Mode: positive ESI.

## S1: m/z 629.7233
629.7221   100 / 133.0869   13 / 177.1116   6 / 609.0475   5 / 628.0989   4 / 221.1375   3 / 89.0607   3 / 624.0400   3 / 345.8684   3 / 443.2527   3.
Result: No annotation. Retention time: 764 s.

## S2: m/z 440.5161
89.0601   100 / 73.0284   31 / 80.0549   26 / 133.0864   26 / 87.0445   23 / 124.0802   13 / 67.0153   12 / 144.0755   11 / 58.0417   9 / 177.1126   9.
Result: Not annotated. Retention time: 754 s.

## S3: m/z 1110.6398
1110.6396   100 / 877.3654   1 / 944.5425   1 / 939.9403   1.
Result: Best ion formula, uncertain: C57H88N7O15+. Retention time: 782 s.

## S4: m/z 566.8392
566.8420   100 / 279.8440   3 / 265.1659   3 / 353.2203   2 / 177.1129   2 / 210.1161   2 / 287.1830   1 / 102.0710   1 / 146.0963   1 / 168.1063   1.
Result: No confident match or formula. Retention time: 788 s.

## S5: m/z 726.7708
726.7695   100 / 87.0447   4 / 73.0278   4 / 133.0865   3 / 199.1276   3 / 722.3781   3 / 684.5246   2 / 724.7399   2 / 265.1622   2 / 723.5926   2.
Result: Not annotated. Retention time: 784 s.

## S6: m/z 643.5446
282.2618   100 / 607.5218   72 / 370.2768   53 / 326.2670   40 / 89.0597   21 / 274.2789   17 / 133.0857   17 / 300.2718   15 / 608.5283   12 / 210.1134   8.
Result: Neutral losses: 2 H2O to 607.5218. Retention time: 825 s.

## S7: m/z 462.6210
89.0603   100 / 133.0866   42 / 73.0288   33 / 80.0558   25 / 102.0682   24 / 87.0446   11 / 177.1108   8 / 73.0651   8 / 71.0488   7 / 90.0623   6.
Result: Not annotated. Retention time: 729 s.

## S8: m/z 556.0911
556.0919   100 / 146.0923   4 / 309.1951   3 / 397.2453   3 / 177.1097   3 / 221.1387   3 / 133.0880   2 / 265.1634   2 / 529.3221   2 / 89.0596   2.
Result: Unassigned. Retention time: 786 s.

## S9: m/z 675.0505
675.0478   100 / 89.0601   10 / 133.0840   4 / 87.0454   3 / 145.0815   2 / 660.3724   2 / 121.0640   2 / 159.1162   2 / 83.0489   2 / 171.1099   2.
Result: No annotation. Retention time: 769 s.

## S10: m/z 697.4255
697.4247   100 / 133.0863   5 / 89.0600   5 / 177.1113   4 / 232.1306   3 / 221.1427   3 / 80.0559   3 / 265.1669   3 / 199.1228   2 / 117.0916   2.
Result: Not annotated. Retention time: 779 s.

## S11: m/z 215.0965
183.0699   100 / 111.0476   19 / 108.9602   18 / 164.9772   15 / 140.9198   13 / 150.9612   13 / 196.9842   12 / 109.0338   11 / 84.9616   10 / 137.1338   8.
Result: Neutral losses: CH4O to 183.0699. Retention time: 837 s.

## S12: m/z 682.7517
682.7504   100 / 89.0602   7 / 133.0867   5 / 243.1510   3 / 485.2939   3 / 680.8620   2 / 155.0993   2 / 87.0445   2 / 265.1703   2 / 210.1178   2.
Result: Not annotated. Retention time: 779 s.

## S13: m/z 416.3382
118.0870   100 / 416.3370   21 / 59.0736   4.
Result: Best ion formula, uncertain: C23H46NO5+. Retention time: 858 s.
Peak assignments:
  416.3370 C23H46NO5+ precursor
  118.0870 C5H12NO2+

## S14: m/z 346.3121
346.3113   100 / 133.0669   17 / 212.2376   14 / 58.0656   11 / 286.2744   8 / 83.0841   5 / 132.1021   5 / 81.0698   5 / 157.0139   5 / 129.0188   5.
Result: Best ion formula, uncertain: C23H40NO+. Retention time: 848 s.

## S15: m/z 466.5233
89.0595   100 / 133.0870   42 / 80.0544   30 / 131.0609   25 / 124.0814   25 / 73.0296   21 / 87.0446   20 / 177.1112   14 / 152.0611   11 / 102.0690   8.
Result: Unassigned. Retention time: 761 s.

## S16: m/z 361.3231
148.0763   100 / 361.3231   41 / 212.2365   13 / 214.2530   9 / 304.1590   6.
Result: Best ion formula, uncertain: C23H41N2O+. Retention time: 855 s.
Peak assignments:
  361.3231 C23H41N2O+ precursor
  214.2530 C14H32N+
  212.2365 C14H30N+
  148.0763 C9H10NO+

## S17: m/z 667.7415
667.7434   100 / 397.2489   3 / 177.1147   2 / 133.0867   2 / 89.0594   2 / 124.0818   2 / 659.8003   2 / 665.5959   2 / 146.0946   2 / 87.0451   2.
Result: No annotation. Retention time: 777 s.

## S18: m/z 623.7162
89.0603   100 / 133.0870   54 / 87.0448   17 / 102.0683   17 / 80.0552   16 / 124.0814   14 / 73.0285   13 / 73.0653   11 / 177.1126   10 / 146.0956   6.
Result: Unknown. Retention time: 762 s.

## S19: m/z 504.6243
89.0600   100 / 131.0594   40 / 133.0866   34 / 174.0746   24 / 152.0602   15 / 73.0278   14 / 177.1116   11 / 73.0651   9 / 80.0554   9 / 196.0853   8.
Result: Unknown. Retention time: 732 s.

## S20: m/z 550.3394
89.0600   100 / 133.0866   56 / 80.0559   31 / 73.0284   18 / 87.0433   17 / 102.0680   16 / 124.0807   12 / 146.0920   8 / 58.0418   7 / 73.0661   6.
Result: Unknown. Retention time: 758 s.

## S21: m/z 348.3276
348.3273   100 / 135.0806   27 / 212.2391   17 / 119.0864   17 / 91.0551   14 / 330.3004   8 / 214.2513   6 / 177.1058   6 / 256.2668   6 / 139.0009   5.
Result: Best ion formula, uncertain: C23H42NO+. Retention time: 846 s.

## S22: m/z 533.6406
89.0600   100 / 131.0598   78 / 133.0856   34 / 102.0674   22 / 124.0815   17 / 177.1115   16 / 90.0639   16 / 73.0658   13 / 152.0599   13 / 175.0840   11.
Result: Unassigned. Retention time: 739 s.

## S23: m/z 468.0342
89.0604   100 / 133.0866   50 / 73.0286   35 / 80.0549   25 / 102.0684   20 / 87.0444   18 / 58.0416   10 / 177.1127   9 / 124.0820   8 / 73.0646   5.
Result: No annotation. Retention time: 762 s.

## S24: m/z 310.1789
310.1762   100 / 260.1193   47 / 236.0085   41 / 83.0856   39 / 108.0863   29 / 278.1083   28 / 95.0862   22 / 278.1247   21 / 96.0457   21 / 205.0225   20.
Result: Unassigned. Retention time: 856 s.

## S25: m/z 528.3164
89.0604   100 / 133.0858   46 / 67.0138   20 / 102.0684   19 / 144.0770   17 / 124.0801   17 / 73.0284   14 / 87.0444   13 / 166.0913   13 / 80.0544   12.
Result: Unknown. Retention time: 747 s.

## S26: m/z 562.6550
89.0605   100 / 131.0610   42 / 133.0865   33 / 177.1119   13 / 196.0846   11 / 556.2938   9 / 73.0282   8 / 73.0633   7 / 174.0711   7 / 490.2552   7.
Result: Unassigned. Retention time: 746 s.

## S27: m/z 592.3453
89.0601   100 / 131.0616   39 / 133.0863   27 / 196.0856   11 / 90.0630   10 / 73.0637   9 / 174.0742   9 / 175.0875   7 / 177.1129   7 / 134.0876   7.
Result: No annotation. Retention time: 753 s.

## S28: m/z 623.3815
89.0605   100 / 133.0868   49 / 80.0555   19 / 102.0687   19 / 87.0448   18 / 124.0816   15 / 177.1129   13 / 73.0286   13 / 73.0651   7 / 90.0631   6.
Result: Ranked ion formulas (unconfirmed): C34H55O10+ (score 0.34, explains 67%). Retention time: 762 s.

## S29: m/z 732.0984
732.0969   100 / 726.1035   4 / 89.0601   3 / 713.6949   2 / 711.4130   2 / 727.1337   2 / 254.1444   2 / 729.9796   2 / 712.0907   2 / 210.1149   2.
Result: Neutral losses: HF to 712.0907. Retention time: 782 s.

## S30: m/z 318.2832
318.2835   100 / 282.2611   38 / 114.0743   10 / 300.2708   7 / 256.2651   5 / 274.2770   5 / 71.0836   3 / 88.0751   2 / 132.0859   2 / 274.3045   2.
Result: Neutral losses: H2O to 300.2708, 2 H2O to 282.2611. Retention time: 822 s.

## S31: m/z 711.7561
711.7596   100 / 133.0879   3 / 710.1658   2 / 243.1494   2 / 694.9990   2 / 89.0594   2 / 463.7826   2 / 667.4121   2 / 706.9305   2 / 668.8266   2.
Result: Unassigned. Retention time: 780 s.

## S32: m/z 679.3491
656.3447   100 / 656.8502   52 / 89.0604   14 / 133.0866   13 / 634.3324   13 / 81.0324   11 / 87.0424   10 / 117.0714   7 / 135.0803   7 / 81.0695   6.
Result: Not annotated. Retention time: 706 s.

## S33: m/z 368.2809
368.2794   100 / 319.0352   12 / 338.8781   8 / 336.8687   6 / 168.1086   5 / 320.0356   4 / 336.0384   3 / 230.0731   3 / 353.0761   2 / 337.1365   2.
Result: Ion formula C21H38NO4+; adduct and structure open. This scan alone may not settle the call. Retention time: 855 s.

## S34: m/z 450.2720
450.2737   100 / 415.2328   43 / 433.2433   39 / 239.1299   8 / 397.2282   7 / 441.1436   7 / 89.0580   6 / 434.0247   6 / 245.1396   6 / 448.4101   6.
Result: Neutral losses: NH3 to 433.2433, H2O + NH3 to 415.2328. Ranked ion formulas (unconfirmed): C21H40NO9+ (score 0.69, explains 45%). The first would be C21H36O9 as [M+NH4]+. Assuming C21H40NO9+: fragments: 433.2433 C21H37O9+, 415.2328 C21H35O8+, 245.1396 C12H21O5+. Retention time: 811 s.

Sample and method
Sample origin: Mus musculus
Mass spectrometer: 6545 Q-TOF LC/MS
Material: bronchoalveolar lavage fluid
Latitude and longitude as deposited: 40.00 N, 83.02 W
Health: ARDS model
Extract: chloroform-methanol-water (1:3:1)
Treatment: sham (no EV treatment)
Title: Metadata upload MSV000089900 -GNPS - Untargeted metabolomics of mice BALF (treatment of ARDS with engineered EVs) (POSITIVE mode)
